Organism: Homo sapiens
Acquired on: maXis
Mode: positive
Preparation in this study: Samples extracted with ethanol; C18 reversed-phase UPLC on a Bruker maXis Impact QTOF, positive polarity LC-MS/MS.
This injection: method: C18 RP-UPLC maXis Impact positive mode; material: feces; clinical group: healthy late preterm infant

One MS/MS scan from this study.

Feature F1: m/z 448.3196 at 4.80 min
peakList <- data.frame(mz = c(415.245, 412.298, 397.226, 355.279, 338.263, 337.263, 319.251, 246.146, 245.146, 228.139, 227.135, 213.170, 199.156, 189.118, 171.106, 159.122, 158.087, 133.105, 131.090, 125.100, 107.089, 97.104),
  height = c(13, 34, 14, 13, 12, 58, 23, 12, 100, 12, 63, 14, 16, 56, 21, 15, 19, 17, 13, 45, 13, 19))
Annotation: Mass differences fit 2 H2O to 412.298.
